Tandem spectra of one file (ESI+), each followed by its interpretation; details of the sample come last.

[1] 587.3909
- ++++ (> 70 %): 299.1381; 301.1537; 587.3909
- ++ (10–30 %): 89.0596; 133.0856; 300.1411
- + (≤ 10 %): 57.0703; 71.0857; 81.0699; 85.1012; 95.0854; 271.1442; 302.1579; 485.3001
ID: Best ion formula, uncertain: C33H56NaO7+. This spectrum alone may not be enough to confirm it. Elutes at 520 s.

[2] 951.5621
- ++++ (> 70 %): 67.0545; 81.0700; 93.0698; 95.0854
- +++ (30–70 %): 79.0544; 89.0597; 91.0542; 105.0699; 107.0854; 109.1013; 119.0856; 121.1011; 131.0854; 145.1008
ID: Small ions: 145.1008 C11H13+, 131.0854 C10H11+, 119.0856 C9H11+, 109.1013 C8H13+, 107.0854 C8H11+, 105.0699 C8H9+, 95.0854 C7H11+, 93.0698 C7H9+, 91.0542 C7H7+, 89.0597 C4H9O2+, 81.0700 C6H9+, 79.0544 C6H7+, 67.0545 C5H7+. Often a marker: 91.0542 (benzyl or tropylium), 89.0597 (polyethylene glycol unit); isomers are possible. No formula scored well. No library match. Elutes at 520 s.

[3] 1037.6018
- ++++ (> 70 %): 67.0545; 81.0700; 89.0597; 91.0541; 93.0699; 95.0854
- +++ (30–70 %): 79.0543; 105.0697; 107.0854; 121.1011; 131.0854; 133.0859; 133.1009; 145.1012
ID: Small ions: 145.1012 C11H13+, 131.0854 C10H11+, 107.0854 C8H11+, 105.0697 C8H9+, 95.0854 C7H11+, 93.0699 C7H9+, 91.0541 C7H7+, 89.0597 C4H9O2+, 81.0700 C6H9+, 79.0543 C6H7+, 67.0545 C5H7+. Often a marker: 91.0541 (benzyl or tropylium), 89.0597 (polyethylene glycol unit); isomers are possible. No formula scored well. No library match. Elutes at 520 s.

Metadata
Species: Homo sapiens
Mass spectrometer: Q Exactive
Study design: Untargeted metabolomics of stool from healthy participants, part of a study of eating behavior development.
Method: C18 RP-UHPLC, Q Exactive, positive mode
Material: stool
Extract: ethanol-water (9:1)
Clinical group: healthy
Dataset: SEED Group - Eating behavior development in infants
Keywords: Metabolomics
